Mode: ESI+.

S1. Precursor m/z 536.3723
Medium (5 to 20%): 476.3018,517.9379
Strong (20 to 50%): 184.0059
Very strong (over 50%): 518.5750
Ion formula C27H55NO7P+; adduct and structure open. A better scan would help confirm this. Some main peaks are unassigned, so the spectrum may be mixed. tR 8.7 min.

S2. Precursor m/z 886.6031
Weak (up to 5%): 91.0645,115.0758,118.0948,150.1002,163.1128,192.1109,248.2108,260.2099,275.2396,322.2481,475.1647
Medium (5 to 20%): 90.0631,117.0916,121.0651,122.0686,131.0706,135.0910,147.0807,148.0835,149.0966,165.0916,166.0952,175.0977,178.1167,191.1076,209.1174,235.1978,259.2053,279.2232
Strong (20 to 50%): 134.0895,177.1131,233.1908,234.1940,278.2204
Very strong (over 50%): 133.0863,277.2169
Tentative composition C44H86NO16+. What was isolated is the M+2 isotope of that ion. tR 5.5 min.

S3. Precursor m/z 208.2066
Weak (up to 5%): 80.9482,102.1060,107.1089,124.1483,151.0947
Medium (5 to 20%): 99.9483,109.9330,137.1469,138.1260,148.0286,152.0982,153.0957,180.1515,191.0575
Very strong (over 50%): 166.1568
Tentative composition C14H26N+. Some main peaks are unassigned, so the spectrum may be mixed. tR 5.4 min.

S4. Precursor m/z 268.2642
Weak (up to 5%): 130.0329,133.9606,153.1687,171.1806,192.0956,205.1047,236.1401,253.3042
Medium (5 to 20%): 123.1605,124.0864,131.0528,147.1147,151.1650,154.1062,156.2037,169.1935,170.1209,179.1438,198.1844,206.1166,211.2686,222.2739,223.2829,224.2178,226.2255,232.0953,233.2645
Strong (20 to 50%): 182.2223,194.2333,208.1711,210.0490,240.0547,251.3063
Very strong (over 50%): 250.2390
Tentative composition C17H34NO+. Another ion of the same compound would help confirm this. Some main peaks are unassigned, so the spectrum may be mixed. tR 9.0 min.

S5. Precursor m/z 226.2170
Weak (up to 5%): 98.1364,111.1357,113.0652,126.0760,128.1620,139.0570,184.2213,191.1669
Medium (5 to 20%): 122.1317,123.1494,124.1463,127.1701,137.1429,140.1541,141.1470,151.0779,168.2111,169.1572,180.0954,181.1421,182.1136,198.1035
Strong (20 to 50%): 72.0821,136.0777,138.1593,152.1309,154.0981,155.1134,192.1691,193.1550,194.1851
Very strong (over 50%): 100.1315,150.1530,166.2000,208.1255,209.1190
Tentative composition C14H28NO+. Another ion of the same compound would help confirm this. Some main peaks are unassigned, so the spectrum may be mixed. tR 8.3 min.

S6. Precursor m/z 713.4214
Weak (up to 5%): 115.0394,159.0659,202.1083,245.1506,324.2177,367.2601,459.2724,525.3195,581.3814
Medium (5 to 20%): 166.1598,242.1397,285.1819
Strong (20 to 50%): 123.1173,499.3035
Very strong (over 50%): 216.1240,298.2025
Fragments with one fitting formula: 166.1598 C11H20N+, 123.1173 C9H15+. No confident formula. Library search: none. tR 5.8 min.

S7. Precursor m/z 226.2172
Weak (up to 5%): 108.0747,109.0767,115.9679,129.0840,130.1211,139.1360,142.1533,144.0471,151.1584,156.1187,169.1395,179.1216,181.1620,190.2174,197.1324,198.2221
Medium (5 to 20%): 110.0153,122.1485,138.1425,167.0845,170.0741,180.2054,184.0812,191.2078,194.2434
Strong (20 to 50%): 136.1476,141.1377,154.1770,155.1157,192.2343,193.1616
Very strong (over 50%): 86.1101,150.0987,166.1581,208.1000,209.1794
Tentative composition C14H28NO+. Some main peaks are unassigned, so the spectrum may be mixed. tR 7.6 min.

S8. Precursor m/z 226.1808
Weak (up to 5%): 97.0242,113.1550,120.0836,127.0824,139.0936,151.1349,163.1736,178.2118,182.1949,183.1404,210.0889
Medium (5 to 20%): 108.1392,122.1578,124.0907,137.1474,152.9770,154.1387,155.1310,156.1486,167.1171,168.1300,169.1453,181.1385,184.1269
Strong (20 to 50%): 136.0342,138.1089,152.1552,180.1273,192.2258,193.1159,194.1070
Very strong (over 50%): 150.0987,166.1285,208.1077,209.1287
Tentative composition C13H24NO2+. Some main peaks are unassigned, so the spectrum may be mixed. tR 1.7 min.

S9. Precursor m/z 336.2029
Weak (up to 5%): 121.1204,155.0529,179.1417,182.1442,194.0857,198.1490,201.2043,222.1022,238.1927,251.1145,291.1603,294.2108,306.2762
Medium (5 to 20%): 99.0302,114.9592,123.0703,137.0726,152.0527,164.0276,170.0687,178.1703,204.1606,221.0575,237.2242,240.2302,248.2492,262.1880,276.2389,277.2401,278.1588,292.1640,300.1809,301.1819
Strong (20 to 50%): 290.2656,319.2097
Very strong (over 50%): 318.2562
Mass differences fit 2 H2O to 300.1809, C5H8O4 to 204.1606. No confident formula. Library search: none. tR 0.1 min.

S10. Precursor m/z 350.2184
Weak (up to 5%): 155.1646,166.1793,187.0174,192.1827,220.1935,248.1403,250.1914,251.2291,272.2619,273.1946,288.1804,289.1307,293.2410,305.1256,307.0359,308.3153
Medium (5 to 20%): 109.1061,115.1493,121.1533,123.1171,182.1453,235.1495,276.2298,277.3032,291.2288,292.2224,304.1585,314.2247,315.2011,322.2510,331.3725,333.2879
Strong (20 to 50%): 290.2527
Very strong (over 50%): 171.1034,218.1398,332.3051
Fragments with one fitting formula: 123.1171 C9H15+, 115.1493 C8H19+. No confident formula. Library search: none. tR 0.3 min.

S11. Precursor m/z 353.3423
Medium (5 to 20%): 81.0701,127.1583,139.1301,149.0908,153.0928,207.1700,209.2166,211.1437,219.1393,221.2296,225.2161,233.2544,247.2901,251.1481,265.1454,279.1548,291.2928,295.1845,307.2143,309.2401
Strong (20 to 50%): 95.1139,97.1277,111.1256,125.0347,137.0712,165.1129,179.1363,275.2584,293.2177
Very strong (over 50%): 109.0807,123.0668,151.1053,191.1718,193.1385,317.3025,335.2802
Ion formula C23H45O2+; adduct and structure open. A better scan would help confirm this. Some main peaks are unassigned, so the spectrum may be mixed. tR 8.9 min.

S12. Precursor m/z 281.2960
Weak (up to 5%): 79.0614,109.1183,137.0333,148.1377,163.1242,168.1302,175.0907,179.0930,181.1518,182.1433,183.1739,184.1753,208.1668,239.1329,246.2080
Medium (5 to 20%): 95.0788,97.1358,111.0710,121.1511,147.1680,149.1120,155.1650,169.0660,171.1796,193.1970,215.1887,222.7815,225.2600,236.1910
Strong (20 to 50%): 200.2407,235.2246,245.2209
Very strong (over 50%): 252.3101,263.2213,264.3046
Tentative composition C18H37N2+. Another ion of the same compound would help confirm this. Some main peaks are unassigned, so the spectrum may be mixed. tR 8.5 min.

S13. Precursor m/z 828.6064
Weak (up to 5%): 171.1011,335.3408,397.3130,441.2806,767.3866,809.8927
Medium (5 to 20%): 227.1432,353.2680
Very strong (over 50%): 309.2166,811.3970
Ion formula C42H86NO14+; adduct and structure open. A better scan would help confirm this. tR 8.9 min.
Peak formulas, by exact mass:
m/z 441.2806 C31H37O2+
m/z 227.1432 C16H19O+

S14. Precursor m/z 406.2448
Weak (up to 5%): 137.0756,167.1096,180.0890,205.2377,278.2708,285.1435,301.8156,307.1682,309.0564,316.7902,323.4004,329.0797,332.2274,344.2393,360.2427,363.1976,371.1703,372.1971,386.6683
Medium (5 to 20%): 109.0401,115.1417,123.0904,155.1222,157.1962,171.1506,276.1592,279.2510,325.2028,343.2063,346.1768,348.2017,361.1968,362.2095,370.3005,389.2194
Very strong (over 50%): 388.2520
Mass differences fit NH3 to 389.2194. Fragments with one fitting formula: 171.1506 C9H19N2O+, 157.1962 C11H25+, 109.0401 C5H5N2O+. No confident formula. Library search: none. tR 0.3 min.

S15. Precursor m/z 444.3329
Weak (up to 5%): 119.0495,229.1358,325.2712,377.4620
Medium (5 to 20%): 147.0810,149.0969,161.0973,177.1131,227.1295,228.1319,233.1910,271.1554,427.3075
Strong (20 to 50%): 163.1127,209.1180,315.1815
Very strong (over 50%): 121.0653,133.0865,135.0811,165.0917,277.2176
Tentatively CC(C)(C)CC(C)(C)c1ccc(OCCOCCOCCOCCOCCO)cc1 (C24H42O6, [M+NH4]+). tR 6.8 min.
Peak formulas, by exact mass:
m/z 427.3075 C24H43O6+ (NH3 lost)
m/z 315.1815 C16H27O6+
m/z 271.1554 C14H23O5+
m/z 233.1910 C16H25O+
m/z 227.1295 C12H19O4+
m/z 209.1180 C12H17O3+
m/z 165.0917 C10H13O2+
m/z 163.1127 C11H15O+
m/z 161.0973 C11H13O+
m/z 149.0969 C10H13O+
m/z 147.0810 C10H11O+
m/z 135.0811 C9H11O+
m/z 121.0653 C8H9O+
m/z 119.0495 C8H7O+
Structure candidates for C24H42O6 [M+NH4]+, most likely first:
69% CC(C)(C)CC(C)(C)c1ccc(OCCOCCOCCOCCOCCO)cc1
4% CCCCCC(C)(C)c1ccc(OCCOCCOCCOCCOCCO)cc1
27% other

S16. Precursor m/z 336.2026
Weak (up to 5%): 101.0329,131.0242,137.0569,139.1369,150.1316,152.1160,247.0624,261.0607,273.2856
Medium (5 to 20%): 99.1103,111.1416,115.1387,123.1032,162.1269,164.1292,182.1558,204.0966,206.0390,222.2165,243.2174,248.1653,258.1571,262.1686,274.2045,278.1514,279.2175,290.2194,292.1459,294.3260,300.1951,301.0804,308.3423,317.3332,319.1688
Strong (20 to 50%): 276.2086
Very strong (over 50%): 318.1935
Mass differences fit H2O to 318.1935. Formula candidates: C15H30NO7+ (24% of fragment height). Top candidate: [M+H]+ of C15H29NO7. Assuming C15H30NO7+: assigned ions: 318.1935 C15H28NO6+, 164.1292 C7H18NO3+. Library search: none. tR 0.8 min.

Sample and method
Organism or sample type: Homo sapiens
Acquired on: LTQ Orbitrap Velos
Treatment: mock infection
Material: cells
Strain: HEK293T-ACE2
Time: 24 h
Study: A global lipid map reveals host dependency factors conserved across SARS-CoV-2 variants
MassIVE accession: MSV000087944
